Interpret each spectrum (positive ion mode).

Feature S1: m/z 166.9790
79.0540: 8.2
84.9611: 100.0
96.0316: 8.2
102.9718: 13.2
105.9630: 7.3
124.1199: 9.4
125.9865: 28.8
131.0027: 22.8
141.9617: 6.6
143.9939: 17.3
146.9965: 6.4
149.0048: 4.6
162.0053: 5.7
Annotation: Reads as iron adduct ion (FeC6H7O2+). Retention time: 7.6 min.

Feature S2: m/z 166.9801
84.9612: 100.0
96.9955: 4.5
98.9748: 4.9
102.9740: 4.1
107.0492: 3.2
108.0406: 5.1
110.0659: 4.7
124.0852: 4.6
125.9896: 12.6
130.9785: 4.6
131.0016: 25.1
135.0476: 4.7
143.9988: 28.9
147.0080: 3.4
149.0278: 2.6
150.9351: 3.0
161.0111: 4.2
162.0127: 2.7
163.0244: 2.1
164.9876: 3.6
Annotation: Reads as iron adduct ion (FeC6H7O2+). Retention time: 7.6 min.

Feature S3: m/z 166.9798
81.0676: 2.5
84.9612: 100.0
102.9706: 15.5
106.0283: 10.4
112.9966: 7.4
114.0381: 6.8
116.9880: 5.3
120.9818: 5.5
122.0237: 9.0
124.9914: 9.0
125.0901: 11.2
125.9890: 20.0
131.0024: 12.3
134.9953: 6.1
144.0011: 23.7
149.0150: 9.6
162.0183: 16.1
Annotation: Reads as iron adduct ion (FeC6H7O2+). Retention time: 7.6 min.

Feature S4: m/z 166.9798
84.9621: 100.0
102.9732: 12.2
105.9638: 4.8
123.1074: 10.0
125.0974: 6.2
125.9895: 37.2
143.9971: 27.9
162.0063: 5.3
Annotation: Reads as iron adduct ion (FeC6H7O2+). Retention time: 7.7 min.

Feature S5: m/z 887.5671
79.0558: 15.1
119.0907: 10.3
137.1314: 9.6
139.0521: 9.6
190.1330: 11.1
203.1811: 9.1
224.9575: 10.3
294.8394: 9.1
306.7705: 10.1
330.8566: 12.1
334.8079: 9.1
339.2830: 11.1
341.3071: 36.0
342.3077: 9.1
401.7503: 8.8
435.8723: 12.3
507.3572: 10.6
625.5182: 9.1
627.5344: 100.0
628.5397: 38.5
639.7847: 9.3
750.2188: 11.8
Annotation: Tentative composition C47H84O13P+. Retention time: 7.7 min.

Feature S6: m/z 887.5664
85.1016: 10.9 (C6H13+)
97.1034: 9.9
171.1171: 10.6 (C13H15+)
175.0074: 10.6
185.1416: 12.4
187.0004: 12.4 (C3H8O7P+)
231.0211: 12.6 (C12H8O3P+)
318.8328: 9.9
344.1800: 9.6
465.9466: 15.1
509.2226: 9.6
537.7716: 9.6
586.9858: 13.9
627.5396: 100.0 (C41H71O4+)
628.5356: 59.3
629.5497: 16.9
631.5469: 10.6
698.7582: 9.6
737.8820: 9.6
751.7017: 13.1
781.7174: 12.1
843.9871: 13.1
Annotation: Probably PI 38:4, C47H83O13P, as [M+H]+. Retention time: 7.8 min.

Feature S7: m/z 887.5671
107.0867: 15.9 (C8H11+)
125.0222: 11.4
155.0408: 11.6
200.1059: 11.9
268.2694: 10.8
300.9748: 12.5 (C10H6O9P+)
306.9996: 13.4
325.3105: 10.5 (C21H41O2+)
340.3412: 13.1
341.3051: 53.4 (C21H41O3+)
424.8468: 10.8
456.0356: 36.4
563.8469: 10.8
582.8074: 11.4
627.5374: 100.0 (C41H71O4+)
628.0894: 10.8
628.5406: 60.8
629.5413: 23.9
630.5721: 11.9
707.0520: 14.8
754.1244: 11.6
760.5104: 12.5
Annotation: Likely formula C47H83O13P ([M+H]+, ion C47H84O13P+). Retention time: 7.8 min.

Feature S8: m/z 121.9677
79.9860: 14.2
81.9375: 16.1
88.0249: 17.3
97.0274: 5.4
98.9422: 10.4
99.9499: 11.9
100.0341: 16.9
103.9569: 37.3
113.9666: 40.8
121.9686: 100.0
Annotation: Reads as inorganic or metal-containing ion. Retention time: 7.8 min.

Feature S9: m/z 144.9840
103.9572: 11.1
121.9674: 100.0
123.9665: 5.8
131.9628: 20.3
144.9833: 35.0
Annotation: Reads as chromium adduct ion (CrC2H7NO3+). A better scan would help confirm this. Retention time: 7.8 min.

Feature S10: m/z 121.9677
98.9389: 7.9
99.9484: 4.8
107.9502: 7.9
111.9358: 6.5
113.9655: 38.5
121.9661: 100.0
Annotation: Reads as inorganic or metal-containing ion. Retention time: 7.9 min.

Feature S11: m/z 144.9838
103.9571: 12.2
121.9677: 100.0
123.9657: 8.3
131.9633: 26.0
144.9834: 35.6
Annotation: Tentative composition C5H2N2NaS+. The call may need more than this one scan. Some main peaks are unassigned, so the spectrum may be mixed. Retention time: 7.9 min.

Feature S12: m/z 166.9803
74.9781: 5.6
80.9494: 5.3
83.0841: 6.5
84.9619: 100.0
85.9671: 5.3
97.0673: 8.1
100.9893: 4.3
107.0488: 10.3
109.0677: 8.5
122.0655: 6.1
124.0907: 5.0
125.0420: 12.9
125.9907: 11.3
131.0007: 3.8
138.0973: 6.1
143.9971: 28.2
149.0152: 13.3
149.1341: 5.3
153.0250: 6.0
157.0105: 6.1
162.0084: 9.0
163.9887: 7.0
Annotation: Reads as iron adduct ion (FeC6H7O2+). A better scan would help confirm this. Retention time: 7.9 min.

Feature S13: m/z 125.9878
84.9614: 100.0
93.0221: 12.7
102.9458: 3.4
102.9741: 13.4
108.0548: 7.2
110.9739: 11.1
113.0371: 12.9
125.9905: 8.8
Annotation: Reads as inorganic or metal-containing ion. A better scan would help confirm this. Retention time: 7.9 min.

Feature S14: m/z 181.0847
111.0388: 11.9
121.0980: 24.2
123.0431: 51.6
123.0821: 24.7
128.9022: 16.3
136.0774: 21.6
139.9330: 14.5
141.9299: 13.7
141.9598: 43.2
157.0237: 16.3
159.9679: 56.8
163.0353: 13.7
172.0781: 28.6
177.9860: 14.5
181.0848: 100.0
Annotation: Unassigned. Retention time: 7.9 min.

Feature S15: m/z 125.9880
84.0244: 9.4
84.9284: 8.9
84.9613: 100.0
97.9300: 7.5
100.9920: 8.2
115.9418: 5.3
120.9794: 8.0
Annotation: Reads as inorganic or metal-containing ion. Retention time: 8.0 min.

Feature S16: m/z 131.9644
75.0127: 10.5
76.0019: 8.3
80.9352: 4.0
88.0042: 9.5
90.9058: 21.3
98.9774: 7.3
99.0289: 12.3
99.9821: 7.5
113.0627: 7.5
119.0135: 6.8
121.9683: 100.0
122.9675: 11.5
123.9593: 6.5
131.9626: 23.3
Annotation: Reads as inorganic or metal-containing ion. A better scan would help confirm this. Retention time: 8.2 min.

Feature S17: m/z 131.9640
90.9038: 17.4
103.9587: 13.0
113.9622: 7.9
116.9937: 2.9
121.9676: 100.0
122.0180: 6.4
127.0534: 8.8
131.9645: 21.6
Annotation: Reads as inorganic or metal-containing ion. Retention time: 8.3 min.

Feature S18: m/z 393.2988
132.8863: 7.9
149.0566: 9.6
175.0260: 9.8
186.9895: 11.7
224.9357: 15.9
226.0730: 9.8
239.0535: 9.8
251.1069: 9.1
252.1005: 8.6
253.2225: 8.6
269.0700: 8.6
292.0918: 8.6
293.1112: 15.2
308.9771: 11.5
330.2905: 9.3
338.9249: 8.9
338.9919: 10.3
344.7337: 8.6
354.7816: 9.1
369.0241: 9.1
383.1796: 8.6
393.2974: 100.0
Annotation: Tentative composition C22H42NaO4+. This ion alone may not settle the call. Retention time: 8.3 min.

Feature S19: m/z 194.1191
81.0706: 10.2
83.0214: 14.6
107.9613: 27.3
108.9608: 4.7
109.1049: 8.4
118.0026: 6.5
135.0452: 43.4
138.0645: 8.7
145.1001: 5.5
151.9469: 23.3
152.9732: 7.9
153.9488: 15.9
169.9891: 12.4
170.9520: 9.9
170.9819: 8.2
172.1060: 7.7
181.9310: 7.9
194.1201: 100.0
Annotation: Precursor loses C3H9N to 135.0452. Retention time: 8.3 min.

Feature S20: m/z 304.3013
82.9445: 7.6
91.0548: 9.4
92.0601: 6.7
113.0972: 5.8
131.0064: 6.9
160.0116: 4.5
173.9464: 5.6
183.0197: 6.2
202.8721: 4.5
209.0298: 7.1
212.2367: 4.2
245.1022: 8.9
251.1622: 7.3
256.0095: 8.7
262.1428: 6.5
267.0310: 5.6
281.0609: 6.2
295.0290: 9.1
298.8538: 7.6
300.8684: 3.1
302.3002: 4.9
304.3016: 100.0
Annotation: Composition C21H38N+; not identified further. A better scan would help confirm this. Retention time: 8.3 min.

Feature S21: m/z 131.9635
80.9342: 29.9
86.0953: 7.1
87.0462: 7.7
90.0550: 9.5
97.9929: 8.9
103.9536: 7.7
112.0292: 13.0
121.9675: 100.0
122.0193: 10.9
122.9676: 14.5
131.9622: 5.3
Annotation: Reads as inorganic or metal-containing ion. A better scan would help confirm this. Retention time: 8.3 min.

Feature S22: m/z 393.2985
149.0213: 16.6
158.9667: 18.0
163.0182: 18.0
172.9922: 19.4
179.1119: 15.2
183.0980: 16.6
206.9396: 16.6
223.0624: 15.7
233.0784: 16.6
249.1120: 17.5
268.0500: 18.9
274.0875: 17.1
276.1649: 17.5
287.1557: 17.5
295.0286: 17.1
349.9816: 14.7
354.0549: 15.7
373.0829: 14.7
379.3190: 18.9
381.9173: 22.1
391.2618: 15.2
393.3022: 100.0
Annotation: Tentative composition C22H42NaO4+. This ion alone may not settle the call. Some main peaks are unassigned, so the spectrum may be mixed. Retention time: 8.3 min.

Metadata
MS platform: maXis 4G
Run type: blank
Data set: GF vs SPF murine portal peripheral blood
Tags: blood, mouse, bile acids, portal, peripheral, SPF
